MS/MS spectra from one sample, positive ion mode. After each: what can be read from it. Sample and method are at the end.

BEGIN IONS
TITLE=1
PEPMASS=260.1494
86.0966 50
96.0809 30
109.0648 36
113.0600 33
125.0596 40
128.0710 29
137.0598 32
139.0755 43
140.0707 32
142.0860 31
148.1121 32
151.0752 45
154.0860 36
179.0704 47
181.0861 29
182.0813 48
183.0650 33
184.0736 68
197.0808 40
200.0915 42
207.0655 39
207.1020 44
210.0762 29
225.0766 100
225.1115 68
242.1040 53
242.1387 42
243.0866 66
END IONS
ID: Losses from the precursor: H2O to 242.1387, H2O + NH3 to 225.1115. Fragments with one fitting formula: 154.0860 C8H12NO2+, 142.0860 C7H12NO2+, 140.0707 C7H10NO2+, 139.0755 C8H11O2+, 128.0710 C6H10NO2+, 125.0596 C7H9O2+, 113.0600 C6H9O2+, 109.0648 C7H9O+, 96.0809 C6H10N+, 86.0966 C5H12N+. It comes off at 142 s.

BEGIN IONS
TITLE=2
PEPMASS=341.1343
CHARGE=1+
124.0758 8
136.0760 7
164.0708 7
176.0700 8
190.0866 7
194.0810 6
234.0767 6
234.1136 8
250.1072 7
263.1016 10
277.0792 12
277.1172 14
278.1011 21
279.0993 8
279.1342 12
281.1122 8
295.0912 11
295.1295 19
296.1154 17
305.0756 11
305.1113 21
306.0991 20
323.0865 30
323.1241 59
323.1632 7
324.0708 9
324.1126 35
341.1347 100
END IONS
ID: Tentative composition C15H21N2O7+. Another ion of the same compound would help confirm this. It comes off at 82 s.

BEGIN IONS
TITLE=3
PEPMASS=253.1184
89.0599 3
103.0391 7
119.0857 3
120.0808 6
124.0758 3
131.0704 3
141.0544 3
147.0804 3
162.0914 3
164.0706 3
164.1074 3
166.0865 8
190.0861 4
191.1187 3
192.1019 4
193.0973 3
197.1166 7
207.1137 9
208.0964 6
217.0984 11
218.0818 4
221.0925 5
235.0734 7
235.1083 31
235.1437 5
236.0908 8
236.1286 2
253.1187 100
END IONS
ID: C12H17N2O4+; most likely C12H16N2O4 as [M+H]+. No structure assigned. It comes off at 113 s.
Peak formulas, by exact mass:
89.0599: C4H9O2+ (loss of C8H8N2O2)
103.0391: C4H7O3+ (loss of C8H10N2O)
119.0857: C9H11+ (loss of C3H6N2O4)
120.0808: C8H10N+ (loss of C4H7NO4)
124.0758: C7H10NO+ (loss of C5H7NO3)
131.0704: C6H11O3+ (loss of C6H6N2O)
141.0544: C7H9O3+ (loss of C5H8N2O)
147.0804: C10H11O+ (loss of C2H6N2O3)
162.0914: C10H12NO+ (loss of C2H5NO3)
164.0706: C9H10NO2+ (loss of C3H7NO2)
164.1074: C10H14NO+ (loss of C2H3NO3)
166.0865: C9H12NO2+ (loss of C3H5NO2)
190.0861: C11H12NO2+ (loss of CH5NO2)
191.1187: C11H15N2O+ (loss of CH2O3)
192.1019: C11H14NO2+ (loss of CH3NO2)
193.0973: C10H13N2O2+ (loss of C2H4O2)
197.1166: C11H17O3+ (loss of CN2O)
207.1137: C11H15N2O2+ (loss of CH2O2)
208.0964: C11H14NO3+ (loss of CH3NO)
218.0818: C12H12NO3+ (loss of H2O + NH3)
221.0925: C11H13N2O3+ (loss of CH4O)
235.1083: C12H15N2O3+ (loss of H2O)
253.1187: C12H17N2O4+ (precursor)

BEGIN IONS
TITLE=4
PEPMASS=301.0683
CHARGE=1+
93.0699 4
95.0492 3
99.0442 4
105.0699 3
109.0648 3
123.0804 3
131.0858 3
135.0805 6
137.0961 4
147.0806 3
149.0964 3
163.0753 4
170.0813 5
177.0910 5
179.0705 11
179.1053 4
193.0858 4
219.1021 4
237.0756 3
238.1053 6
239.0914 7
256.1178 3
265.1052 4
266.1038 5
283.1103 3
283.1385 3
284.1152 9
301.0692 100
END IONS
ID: Tentative composition C14H14NaO6+. It comes off at 190 s.
Peak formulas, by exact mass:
93.0699: C7H9+
95.0492: C6H7O+
99.0442: C5H7O2+
105.0699: C8H9+ (loss of C6H5NaO6)
109.0648: C7H9O+ (loss of C7H5NaO5)
123.0804: C8H11O+ (loss of C6H3NaO5)
131.0858: C10H11+ (loss of C4H3NaO6)
135.0805: C9H11O+ (loss of C5H3NaO5)
147.0806: C10H11O+ (loss of C4H3NaO5)
149.0964: C10H13O+ (loss of C4HNaO5)
163.0753: C10H11O2+ (loss of C4H3NaO4)
177.0910: C11H13O2+ (loss of C3HNaO4)
179.0705: C10H11O3+ (loss of C4H3NaO3)
193.0858: C11H13O3+ (loss of C3HNaO3)
237.0756: C12H13O5+ (loss of C2HNaO)
301.0692: C14H14NaO6+ (precursor)

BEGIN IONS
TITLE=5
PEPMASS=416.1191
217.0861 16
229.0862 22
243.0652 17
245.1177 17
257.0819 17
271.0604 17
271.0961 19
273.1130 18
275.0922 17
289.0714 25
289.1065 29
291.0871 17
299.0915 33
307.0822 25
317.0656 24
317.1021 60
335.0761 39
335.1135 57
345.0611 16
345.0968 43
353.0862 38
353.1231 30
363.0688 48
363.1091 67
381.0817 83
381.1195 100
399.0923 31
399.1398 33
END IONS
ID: C17H22NO11+; most likely C17H18O11 as [M+NH4]+. No structure assigned. It comes off at 119 s.
Peak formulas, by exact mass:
217.0861: C13H13O3+ (loss of C4H9NO8)
229.0862: C14H13O3+ (loss of C3H9NO8)
243.0652: C14H11O4+ (loss of C3H11NO7)
245.1177: C15H17O3+ (loss of C2H5NO8)
257.0819: C15H13O4+ (loss of C2H9NO7)
271.0604: C15H11O5+ (loss of C2H11NO6)
271.0961: C16H15O4+ (loss of CH7NO7)
273.1130: C16H17O4+ (loss of CH5NO7)
275.0922: C15H15O5+ (loss of C2H7NO6)
289.0714: C15H13O6+ (loss of C2H9NO5)
289.1065: C16H17O5+ (loss of CH5NO6)
291.0871: C15H15O6+ (loss of C2H7NO5)
307.0822: C15H15O7+ (loss of C2H7NO4)
317.0656: C16H13O7+ (loss of CH9NO4)
335.0761: C16H15O8+ (loss of CH7NO3)
345.0611: C17H13O8+ (loss of H9NO3)
353.0862: C16H17O9+ (loss of CH5NO2)
381.0817: C17H17O10+ (loss of H2O + NH3)
399.0923: C17H19O11+ (loss of NH3)

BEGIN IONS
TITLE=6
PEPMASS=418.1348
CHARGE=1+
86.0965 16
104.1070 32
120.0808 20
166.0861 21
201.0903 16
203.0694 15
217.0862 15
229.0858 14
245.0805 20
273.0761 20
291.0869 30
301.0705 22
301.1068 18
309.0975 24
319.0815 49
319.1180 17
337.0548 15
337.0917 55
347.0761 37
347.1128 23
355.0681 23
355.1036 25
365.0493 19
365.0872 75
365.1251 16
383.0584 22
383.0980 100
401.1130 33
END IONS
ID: Tentative composition C17H24NO11+. It comes off at 78 s.
Peak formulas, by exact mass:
166.0861: C9H12NO2+
201.0903: C13H13O2+
217.0862: C13H13O3+
229.0858: C14H13O3+ (loss of C3H11NO8)
245.0805: C14H13O4+ (loss of C3H11NO7)
273.0761: C15H13O5+ (loss of C2H11NO6)
291.0869: C15H15O6+ (loss of C2H9NO5)
301.0705: C16H13O6+ (loss of CH11NO5)
309.0975: C15H17O7+ (loss of C2H7NO4)
319.0815: C16H15O7+ (loss of CH9NO4)
337.0548: C15H13O9+ (loss of C2H11NO2)
337.0917: C16H17O8+ (loss of CH7NO3)
347.0761: C17H15O8+ (loss of H9NO3)
355.1036: C16H19O9+ (loss of CH5NO2)
365.0872: C17H17O9+ (loss of 2 H2O + NH3)
383.0980: C17H19O10+ (loss of H2O + NH3)

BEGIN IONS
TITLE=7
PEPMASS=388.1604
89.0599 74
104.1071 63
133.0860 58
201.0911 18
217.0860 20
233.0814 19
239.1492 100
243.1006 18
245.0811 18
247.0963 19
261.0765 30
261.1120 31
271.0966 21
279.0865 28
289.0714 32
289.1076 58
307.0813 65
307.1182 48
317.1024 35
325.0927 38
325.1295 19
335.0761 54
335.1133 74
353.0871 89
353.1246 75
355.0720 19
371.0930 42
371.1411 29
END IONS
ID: The ion is C17H26NO9+. It comes off at 145 s.
Peak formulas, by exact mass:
89.0599: C4H9O2+
133.0860: C6H13O3+
201.0911: C13H13O2+ (loss of C4H13NO7)
245.0811: C14H13O4+ (loss of C3H13NO5)
247.0963: C14H15O4+ (loss of C3H11NO5)
261.0765: C14H13O5+ (loss of C3H13NO4)
261.1120: C15H17O4+ (loss of C2H9NO5)
271.0966: C16H15O4+ (loss of CH11NO5)
279.0865: C14H15O6+ (loss of C3H11NO3)
289.0714: C15H13O6+ (loss of C2H13NO3)
289.1076: C16H17O5+ (loss of CH9NO4)
307.0813: C15H15O7+ (loss of C2H11NO2)
307.1182: C16H19O6+ (loss of CH7NO3)
317.1024: C17H17O6+ (loss of H9NO3)
325.0927: C15H17O8+ (loss of C2H9NO)
325.1295: C16H21O7+ (loss of CH5NO2)
335.1133: C17H19O7+ (loss of 2 H2O + NH3)

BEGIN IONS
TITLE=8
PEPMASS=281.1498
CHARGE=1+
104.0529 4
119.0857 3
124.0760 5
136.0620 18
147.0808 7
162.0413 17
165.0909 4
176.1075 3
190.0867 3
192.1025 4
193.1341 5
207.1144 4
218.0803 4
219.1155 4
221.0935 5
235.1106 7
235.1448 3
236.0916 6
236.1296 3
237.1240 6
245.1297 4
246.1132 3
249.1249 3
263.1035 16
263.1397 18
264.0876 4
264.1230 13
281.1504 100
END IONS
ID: Tentative composition C14H21N2O4+. It comes off at 128 s.
Peak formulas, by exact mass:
119.0857: C9H11+ (loss of C5H10N2O4)
124.0760: C7H10NO+ (loss of C7H11NO3)
147.0808: C10H11O+ (loss of C4H10N2O3)
165.0909: C10H13O2+ (loss of C4H8N2O2)
176.1075: C11H14NO+ (loss of C3H7NO3)
190.0867: C11H12NO2+ (loss of C3H9NO2)
192.1025: C11H14NO2+ (loss of C3H7NO2)
193.1341: C11H17N2O+ (loss of C3H4O3)
235.1448: C13H19N2O2+ (loss of CH2O2)
236.0916: C12H14NO4+ (loss of C2H7N)
237.1240: C12H17N2O3+ (loss of C2H4O)
245.1297: C14H17N2O2+ (loss of 2 H2O)
246.1132: C14H16NO3+ (loss of H2O + NH3)
263.1397: C14H19N2O3+ (loss of H2O)
264.1230: C14H18NO4+ (loss of NH3)
281.1504: C14H21N2O4+ (precursor)

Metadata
Source given for the study: Ocean Environmental Samples
Mass spectrometer: Q Exactive
Run details: method: Q Exactive
Title: 220420 EcoHABMBARI0421 EnvMetabOrbi
MassIVE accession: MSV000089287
